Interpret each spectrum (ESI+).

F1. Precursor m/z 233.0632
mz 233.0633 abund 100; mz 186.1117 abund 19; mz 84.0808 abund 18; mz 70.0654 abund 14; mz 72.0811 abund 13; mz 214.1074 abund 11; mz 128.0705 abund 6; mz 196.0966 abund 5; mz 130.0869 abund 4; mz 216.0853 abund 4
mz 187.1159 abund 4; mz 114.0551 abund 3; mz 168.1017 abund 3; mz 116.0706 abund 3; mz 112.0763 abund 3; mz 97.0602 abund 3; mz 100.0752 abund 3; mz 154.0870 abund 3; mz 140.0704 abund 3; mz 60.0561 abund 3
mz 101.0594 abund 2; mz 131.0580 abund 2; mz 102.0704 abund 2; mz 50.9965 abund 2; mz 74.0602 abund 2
By mass alone: 140.0704 C7H10NO2+, 128.0705 C6H10NO2+, 114.0551 C5H8NO2+, 112.0763 C6H10NO+, 101.0594 C5H9O2+, 74.0602 C3H8NO+, 70.0654 C4H8N+. It comes off at 19 s.

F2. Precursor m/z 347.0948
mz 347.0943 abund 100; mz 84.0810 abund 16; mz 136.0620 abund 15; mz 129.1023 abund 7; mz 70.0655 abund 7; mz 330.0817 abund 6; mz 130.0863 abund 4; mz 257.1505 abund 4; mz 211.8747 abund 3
By mass alone: 130.0863 C6H12NO2+, 129.1023 C6H13N2O+, 84.0810 C5H10N+, 70.0655 C4H8N+. It comes off at 19 s.

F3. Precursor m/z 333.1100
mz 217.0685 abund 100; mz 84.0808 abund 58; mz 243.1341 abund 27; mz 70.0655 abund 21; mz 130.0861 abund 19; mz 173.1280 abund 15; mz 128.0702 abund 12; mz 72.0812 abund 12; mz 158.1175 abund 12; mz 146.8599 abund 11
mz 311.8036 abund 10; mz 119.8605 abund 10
By mass alone: 158.1175 C8H16NO2+, 130.0861 C6H12NO2+, 84.0808 C5H10N+, 72.0812 C4H10N+, 70.0655 C4H8N+. It comes off at 22 s.

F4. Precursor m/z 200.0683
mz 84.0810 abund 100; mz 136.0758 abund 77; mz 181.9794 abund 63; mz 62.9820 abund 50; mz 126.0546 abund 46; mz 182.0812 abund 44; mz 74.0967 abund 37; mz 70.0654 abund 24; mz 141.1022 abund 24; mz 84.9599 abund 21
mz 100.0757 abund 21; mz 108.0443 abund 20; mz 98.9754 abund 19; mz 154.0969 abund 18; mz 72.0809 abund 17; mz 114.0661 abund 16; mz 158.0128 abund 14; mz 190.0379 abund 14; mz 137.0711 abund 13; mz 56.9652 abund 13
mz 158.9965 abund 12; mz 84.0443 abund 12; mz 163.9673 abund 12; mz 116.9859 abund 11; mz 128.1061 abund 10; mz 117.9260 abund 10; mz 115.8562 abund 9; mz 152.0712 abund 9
Ion formula probably C7H15KNO3+. This ion alone may not settle the call. It comes off at 18 s.

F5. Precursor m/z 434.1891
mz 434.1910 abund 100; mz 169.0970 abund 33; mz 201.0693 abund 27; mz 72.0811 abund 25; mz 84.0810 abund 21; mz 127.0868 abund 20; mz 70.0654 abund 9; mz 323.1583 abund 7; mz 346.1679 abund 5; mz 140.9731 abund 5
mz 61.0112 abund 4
Ion formula probably C17H32N5O4S2+. It comes off at 24 s.
Peaks: 61.0112 C2H5S+; 70.0654 C4H8N+; 72.0811 C4H10N+; 84.0810 C5H10N+; 127.0868 C6H11N2O+; 169.0970 C8H13N2O2+; 346.1679 C17H24N5OS+; 434.1910 C17H32N5O4S2+ precursor

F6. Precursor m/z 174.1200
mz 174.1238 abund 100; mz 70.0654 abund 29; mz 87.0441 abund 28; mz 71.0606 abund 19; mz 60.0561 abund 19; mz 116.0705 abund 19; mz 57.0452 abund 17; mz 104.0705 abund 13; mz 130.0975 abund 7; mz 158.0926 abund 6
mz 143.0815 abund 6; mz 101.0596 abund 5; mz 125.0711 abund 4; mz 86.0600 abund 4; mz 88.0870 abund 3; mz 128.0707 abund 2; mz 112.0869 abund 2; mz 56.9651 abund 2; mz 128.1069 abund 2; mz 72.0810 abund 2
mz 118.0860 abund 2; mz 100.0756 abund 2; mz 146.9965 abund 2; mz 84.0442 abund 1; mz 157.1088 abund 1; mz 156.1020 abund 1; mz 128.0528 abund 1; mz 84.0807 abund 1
No confident match or formula. It comes off at 22 s.

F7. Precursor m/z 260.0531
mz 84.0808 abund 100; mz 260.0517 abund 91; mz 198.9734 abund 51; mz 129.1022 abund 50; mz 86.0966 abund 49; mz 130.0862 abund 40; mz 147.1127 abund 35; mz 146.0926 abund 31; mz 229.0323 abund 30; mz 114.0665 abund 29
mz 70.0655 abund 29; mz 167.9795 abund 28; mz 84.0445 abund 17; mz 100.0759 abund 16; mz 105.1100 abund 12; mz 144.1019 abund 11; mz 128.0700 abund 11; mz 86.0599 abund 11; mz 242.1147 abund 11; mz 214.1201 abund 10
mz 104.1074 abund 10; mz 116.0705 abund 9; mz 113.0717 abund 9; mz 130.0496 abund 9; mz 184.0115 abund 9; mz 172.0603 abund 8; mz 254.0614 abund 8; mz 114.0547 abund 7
Ion formula probably C6H15NO8P+. The call may need more than this one scan. It comes off at 17 s.
Peaks: 70.0655 C4H8N+; 84.0445 C4H6NO+; 84.0808 C5H10N+; 86.0599 C4H8NO+; 86.0966 C5H12N+; 100.0759 C5H10NO+; 104.1074 C5H14NO+; 114.0547 C5H8NO2+; 128.0700 C6H10NO2+; 130.0496 C5H8NO3+; 130.0862 C6H12NO2+; 260.0517 C6H15NO8P+ precursor
Possible structures for C6H14NO8P [M+H]+ (probability): 46% glycero-3-phosphoserine, NC(COP(=O)(O)OCC(O)CO)C(=O)O; 54% something else

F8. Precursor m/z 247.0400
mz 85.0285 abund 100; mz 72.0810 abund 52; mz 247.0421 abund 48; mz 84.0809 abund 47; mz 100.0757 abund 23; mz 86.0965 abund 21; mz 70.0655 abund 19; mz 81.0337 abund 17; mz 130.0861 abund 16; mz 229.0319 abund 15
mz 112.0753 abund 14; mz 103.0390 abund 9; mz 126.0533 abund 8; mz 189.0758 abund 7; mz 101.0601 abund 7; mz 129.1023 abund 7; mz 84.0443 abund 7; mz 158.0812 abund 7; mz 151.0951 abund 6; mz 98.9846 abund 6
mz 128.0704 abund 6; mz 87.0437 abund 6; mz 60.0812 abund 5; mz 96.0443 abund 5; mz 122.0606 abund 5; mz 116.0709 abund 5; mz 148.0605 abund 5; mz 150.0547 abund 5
By mass alone: 148.0605 C5H10NO4+, 128.0704 C6H10NO2+, 122.0606 C7H8NO+, 116.0709 C5H10NO2+, 103.0390 C4H7O3+, 101.0601 C5H9O2+, 100.0757 C5H10NO+, 96.0443 C5H6NO+, 85.0285 C4H5O2+, 84.0809 C5H10N+, 84.0443 C4H6NO+, 81.0337 C5H5O+, 72.0810 C4H10N+, 70.0655 C4H8N+. It comes off at 20 s.

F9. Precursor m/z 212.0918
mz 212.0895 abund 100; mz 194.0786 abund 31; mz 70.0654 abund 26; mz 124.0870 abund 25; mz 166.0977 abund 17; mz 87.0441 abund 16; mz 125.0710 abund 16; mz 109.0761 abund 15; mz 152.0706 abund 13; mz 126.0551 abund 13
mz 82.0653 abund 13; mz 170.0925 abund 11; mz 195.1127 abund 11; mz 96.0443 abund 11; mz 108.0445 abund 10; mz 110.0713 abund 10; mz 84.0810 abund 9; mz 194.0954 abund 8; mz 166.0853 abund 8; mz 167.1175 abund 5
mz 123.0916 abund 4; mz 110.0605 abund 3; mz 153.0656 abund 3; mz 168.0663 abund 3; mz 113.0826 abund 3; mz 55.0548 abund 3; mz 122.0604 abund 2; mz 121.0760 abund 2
Precursor loses CH2O2 to 166.0853, C2H4O2 to 152.0706. By mass alone: 170.0925 C7H12N3O2+, 153.0656 C7H9N2O2+, 152.0706 C8H10NO2+, 126.0551 C6H8NO2+, 122.0604 C7H8NO+, 121.0760 C7H9N2+, 110.0713 C5H8N3+, 110.0605 C6H8NO+, 109.0761 C6H9N2+, 108.0445 C6H6NO+, 96.0443 C5H6NO+, 87.0441 C4H7O2+, 84.0810 C5H10N+, 82.0653 C5H8N+, 70.0654 C4H8N+, 55.0548 C4H7+. It comes off at 22 s.

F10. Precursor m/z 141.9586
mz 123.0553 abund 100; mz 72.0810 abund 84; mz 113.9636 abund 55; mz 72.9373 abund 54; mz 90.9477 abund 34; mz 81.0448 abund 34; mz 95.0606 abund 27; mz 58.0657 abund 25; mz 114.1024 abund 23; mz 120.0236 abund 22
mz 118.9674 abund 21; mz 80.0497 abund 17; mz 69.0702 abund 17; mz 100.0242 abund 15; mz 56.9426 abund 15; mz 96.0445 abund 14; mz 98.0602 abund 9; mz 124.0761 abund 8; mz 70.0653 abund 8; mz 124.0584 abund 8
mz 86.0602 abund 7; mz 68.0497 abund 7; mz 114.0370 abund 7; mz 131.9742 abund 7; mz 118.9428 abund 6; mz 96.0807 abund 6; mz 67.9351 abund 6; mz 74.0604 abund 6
Reads as iron adduct ion (FeC3H4NO2+). A better scan would help confirm this. It comes off at 24 s.

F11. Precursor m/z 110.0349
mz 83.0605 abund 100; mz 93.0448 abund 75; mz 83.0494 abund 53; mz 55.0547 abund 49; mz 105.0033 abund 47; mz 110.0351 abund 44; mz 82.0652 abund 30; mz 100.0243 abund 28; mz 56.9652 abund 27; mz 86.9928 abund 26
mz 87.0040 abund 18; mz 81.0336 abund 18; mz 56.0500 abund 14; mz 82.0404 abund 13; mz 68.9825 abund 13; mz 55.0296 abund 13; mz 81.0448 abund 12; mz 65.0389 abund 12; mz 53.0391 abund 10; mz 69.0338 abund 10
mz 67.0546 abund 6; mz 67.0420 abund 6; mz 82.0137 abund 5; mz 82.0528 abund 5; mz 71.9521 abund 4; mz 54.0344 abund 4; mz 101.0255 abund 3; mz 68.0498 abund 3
Ion formula probably C4H4N3O+. The call may need more than this one scan. It comes off at 22 s.

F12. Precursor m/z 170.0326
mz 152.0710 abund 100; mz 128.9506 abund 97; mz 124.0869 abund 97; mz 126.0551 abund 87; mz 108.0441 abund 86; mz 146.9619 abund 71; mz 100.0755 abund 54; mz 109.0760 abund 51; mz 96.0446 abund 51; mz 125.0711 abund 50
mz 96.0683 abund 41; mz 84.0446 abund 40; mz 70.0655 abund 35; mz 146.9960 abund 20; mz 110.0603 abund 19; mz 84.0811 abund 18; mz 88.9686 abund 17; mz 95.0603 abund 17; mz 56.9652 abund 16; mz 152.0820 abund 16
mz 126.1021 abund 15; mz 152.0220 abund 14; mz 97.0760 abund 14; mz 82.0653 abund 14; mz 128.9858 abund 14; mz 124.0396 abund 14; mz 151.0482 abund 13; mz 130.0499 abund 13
Likely inorganic or metal-containing ion. A better scan would help confirm this. It comes off at 19 s.

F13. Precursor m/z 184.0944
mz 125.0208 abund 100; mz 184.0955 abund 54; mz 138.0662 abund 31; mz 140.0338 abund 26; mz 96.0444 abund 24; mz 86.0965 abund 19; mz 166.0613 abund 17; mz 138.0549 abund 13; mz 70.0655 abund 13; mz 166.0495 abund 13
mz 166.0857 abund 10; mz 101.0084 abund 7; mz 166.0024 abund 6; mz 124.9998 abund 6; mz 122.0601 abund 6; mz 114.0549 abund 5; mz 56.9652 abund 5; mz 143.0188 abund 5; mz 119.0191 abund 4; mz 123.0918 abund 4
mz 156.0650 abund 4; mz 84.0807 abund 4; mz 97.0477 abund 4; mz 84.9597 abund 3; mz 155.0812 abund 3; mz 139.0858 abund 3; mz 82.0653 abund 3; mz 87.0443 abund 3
[M+Na]+ of C7H15NO3; best candidate, uncertain: Carnitine, C[N+](C)(C)CC(O)CC(=O)O. It comes off at 18 s.
Peaks: 70.0655 C4H8N+; 86.0965 C5H12N+; 96.0444 C5H6NO+; 114.0549 C5H8NO2+; 125.0208 C4H6NaO3+; 184.0955 C7H15NNaO3+ precursor
Possible structures for C7H16NO3 [M+Na]+ (probability): 54% Carnitine, C[N+](C)(C)CC(O)CC(=O)O; 46% something else

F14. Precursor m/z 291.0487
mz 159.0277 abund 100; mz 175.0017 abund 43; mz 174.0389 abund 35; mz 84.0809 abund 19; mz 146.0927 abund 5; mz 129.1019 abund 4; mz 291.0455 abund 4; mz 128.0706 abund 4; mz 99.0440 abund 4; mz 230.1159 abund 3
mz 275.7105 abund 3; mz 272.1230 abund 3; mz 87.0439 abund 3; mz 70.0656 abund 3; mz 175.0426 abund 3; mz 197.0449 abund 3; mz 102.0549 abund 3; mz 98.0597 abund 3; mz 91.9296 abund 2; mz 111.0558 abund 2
[M+K]+ of C10H12N4O4; best candidate, uncertain: Deoxyinosine, O=c1[nH]cnc2c1ncn2C1CC(O)C(CO)O1. It comes off at 23 s.
Peaks: 84.0809 C5H10N+; 174.0389 C4H6N4O4+•; 291.0455 C10H12KN4O4+ precursor
Possible structures for C10H12N4O4 [M+K]+ (probability): 61% Deoxyinosine, O=c1[nH]cnc2c1ncn2C1CC(O)C(CO)O1; 39% something else

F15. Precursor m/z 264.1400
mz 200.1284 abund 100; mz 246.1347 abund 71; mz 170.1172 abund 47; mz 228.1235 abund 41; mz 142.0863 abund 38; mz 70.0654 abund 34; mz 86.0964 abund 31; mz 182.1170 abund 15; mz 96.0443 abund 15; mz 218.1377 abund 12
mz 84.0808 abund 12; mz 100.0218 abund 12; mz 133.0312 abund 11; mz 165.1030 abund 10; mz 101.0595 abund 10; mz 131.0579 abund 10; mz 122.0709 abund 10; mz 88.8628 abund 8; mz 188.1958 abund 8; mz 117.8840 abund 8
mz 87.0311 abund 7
By mass alone: 96.0443 C5H6NO+, 86.0964 C5H12N+, 84.0808 C5H10N+, 70.0654 C4H8N+. It comes off at 23 s.

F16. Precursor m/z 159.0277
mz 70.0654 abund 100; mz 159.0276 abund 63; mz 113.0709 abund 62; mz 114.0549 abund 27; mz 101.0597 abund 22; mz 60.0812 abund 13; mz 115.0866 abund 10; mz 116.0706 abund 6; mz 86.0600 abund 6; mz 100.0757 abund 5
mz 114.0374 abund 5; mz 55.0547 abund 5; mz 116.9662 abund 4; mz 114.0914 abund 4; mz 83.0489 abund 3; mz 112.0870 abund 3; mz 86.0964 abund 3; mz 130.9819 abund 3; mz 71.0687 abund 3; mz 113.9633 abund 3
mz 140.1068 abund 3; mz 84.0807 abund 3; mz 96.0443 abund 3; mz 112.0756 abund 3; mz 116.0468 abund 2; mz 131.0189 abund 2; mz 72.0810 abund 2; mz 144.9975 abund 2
Ion formula probably C5H4N4NaO+. May be an in-source fragment. Some main peaks are unassigned, so the spectrum may be mixed. It comes off at 20 s.

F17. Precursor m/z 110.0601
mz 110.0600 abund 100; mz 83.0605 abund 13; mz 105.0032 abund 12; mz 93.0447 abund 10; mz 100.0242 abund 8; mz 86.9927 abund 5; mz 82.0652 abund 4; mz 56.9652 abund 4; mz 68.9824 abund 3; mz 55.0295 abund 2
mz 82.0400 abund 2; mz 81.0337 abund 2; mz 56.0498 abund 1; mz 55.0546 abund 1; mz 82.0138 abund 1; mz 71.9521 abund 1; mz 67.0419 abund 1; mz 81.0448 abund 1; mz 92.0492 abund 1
Ion formula probably C6H8NO+. It comes off at 20 s.

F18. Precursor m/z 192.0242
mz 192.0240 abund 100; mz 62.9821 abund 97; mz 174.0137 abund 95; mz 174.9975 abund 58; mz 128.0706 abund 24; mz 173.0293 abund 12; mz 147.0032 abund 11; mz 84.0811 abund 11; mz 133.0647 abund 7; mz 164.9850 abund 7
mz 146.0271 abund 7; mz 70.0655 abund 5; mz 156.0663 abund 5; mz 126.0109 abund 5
Precursor loses NH3 to 174.9975, H2O to 174.0137, CH3NO to 147.0032, C5H7NO3 to 62.9821. It comes off at 18 s.

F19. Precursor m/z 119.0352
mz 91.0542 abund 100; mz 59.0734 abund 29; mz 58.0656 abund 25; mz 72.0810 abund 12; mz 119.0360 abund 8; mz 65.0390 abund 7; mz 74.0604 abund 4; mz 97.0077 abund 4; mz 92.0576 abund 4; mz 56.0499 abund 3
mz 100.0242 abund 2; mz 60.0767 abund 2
The ion is C5H3N4+. This ion alone may not settle the call. It comes off at 21 s.

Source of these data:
Organism or sample type: Rattus
Mass spectrometer: Q Exactive
Preparation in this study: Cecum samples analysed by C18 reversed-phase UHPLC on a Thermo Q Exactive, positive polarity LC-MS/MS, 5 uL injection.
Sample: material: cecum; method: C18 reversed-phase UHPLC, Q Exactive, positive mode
Study: SEED - Rat Cecum
Keywords: SEED, CMI, rat, cecum
